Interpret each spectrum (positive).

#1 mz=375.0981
- 316.0871 | 392 C16H16N2O3S+•
- 314.0804 | 993 C15H17NNaO3S+ (loss of CH3NO2)
- 269.0996 | 652
- 253.1207 | 456 C15H18NaO2+
- 243.0866 | 399 C12H14NNaO3+•
- 240.0287 | 999 C8H11NNaO4S+
- 216.1201 | 617
- 216.0471 | 425 C12H10NOS+
- 202.1052 | 445
- 166.0086 | 809 C8H6O2S+•
- 159.0629 | 334 C5H12NaO4+
- 158.0575 | 447 C8H9NNaO+
- 82.0739 | 330
- 69.0355 | 517
Assignment: C16H20N2NaO5S+; most likely C16H20N2O5S as [M+Na]+. No structure assigned. Class: Carboxylic acids and derivatives. Another ion of the same compound would help confirm this. RT = 629 s

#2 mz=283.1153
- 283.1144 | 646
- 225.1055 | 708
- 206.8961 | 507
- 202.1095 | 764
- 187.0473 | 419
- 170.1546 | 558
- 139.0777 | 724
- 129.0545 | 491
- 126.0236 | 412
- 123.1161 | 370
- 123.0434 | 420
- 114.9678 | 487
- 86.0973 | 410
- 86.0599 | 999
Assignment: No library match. No confident formula. By mass alone: 123.1161 C9H15+, 86.0599 C4H8NO+. RT = 610 s

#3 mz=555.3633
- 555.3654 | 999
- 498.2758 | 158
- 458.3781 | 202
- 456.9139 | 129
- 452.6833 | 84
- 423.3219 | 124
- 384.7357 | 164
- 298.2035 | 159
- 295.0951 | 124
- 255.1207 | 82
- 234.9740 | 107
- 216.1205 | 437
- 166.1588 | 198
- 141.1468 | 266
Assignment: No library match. No confident formula. Mass differences fit C5H8O4 to 423.3219. By mass alone: 166.1588 C11H20N+. RT = 614 s

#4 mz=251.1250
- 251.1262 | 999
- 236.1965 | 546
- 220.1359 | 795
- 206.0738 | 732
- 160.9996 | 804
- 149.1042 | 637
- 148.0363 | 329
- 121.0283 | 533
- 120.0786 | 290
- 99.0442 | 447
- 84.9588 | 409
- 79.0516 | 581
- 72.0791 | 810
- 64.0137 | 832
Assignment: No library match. No confident formula. By mass alone: 99.0442 C5H7O2+. RT = 619 s

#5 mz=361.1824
- 361.1827 | 528 C15H30NaO8+ precursor
- 305.1557 | 244 C12H26NaO7+ (loss of C3H4O)
- 304.1472 | 241
- 303.1408 | 999 C12H24NaO7+ (loss of C3H6O)
- 266.9362 | 59
- 259.1111 | 38
- 178.0852 | 46
- 177.9888 | 68
- 159.0622 | 33
- 140.1404 | 34
- 137.0824 | 32
- 123.1173 | 32
- 67.0534 | 42 C5H7+
Assignment: Tentative composition C15H30NaO8+. RT = 608 s

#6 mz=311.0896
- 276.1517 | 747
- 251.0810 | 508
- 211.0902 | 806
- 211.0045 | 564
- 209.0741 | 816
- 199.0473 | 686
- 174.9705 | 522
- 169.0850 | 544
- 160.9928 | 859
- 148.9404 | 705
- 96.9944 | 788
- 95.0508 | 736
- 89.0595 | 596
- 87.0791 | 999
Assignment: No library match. No confident formula. By mass alone: 89.0595 C4H9O2+. Commonly read as 89.0595 (polyethylene glycol unit), though other structures fit. RT = 627 s

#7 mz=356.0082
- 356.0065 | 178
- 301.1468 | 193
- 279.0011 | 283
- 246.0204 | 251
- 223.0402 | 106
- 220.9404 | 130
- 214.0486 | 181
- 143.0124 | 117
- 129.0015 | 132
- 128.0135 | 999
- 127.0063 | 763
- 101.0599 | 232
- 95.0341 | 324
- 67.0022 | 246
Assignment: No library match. No confident formula. By mass alone: 101.0599 C5H9O2+. RT = 619 s

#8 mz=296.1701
- 279.1488 | 126
- 211.0907 | 138
- 195.0958 | 117
- 133.0874 | 134
- 132.0745 | 126
- 131.0703 | 342 C6H11O3+
- 123.1157 | 135
- 103.0761 | 160 C5H11O2+
- 103.0382 | 999 C4H7O3+
- 98.9764 | 198
- 89.0594 | 331 C4H9O2+
- 88.0456 | 129
- 87.0443 | 629 C4H7O2+
- 72.0802 | 137 C4H10N+
Assignment: Tentative composition C12H26NO7+. RT = 624 s

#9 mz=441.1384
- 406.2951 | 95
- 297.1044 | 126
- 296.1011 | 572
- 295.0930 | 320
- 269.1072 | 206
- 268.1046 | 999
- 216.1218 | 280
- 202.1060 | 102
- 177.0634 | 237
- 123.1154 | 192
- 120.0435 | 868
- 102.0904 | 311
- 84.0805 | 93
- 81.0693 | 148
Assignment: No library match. No confident formula. By mass alone: 84.0805 C5H10N+, 81.0693 C6H9+. RT = 610 s

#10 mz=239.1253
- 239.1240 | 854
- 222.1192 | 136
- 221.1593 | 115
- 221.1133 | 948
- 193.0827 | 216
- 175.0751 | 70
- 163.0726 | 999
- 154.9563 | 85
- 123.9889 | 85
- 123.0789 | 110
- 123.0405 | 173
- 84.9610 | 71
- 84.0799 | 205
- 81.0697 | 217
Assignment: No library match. No confident formula. Mass differences fit C2H6O to 193.0827. By mass alone: 84.0799 C5H10N+, 81.0697 C6H9+. Commonly read as 84.0799 (lysine or pipecolate immonium), though other structures fit. RT = 608 s

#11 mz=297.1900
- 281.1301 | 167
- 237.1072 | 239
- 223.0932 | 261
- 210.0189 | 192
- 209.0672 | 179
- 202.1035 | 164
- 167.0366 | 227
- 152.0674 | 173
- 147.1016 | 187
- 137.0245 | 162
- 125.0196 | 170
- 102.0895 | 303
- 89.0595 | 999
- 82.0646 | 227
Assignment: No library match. No confident formula. By mass alone: 147.1016 C7H15O3+, 89.0595 C4H9O2+, 82.0646 C5H8N+. Commonly read as 89.0595 (polyethylene glycol unit), though other structures fit. RT = 616 s

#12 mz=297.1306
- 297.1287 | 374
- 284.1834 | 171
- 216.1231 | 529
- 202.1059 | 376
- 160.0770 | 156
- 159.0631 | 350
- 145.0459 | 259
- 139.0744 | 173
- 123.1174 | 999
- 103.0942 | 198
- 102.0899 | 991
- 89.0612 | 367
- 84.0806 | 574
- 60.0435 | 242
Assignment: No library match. No confident formula. By mass alone: 123.1174 C9H15+, 84.0806 C5H10N+, 60.0435 C2H6NO+. Commonly read as 84.0806 (lysine or pipecolate immonium), though other structures fit. RT = 605 s

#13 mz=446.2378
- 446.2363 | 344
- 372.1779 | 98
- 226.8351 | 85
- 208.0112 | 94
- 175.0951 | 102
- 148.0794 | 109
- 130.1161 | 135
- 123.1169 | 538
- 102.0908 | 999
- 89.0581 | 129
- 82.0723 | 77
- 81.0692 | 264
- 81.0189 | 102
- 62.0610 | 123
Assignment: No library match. No confident formula. By mass alone: 123.1169 C9H15+, 81.0692 C6H9+. RT = 614 s

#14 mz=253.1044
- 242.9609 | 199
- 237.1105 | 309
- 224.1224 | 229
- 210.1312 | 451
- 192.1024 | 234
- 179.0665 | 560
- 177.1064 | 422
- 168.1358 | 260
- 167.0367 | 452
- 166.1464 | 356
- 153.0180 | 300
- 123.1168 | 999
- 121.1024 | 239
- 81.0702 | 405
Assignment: Tentative composition C11H18NaO5+. The call may need more than this one scan. Some main peaks are unassigned, so the spectrum may be mixed. RT = 630 s

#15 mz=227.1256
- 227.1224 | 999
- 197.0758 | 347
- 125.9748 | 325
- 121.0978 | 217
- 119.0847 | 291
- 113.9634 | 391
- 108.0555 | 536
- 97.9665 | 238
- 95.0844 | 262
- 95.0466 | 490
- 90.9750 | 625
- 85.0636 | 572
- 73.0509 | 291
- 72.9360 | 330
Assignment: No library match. No confident formula. Mass differences fit C5H8O4 to 95.0844. By mass alone: 119.0847 C9H11+, 108.0555 C5H6N3+. RT = 606 s

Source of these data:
Organism: Homo sapiens
Instrument: 6540 Q-TOF LC/MS
Time: 16 h
Material: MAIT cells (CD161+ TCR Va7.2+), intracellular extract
Treatment: IL-12/IL-18 plus anti-CD3/CD28
Dataset: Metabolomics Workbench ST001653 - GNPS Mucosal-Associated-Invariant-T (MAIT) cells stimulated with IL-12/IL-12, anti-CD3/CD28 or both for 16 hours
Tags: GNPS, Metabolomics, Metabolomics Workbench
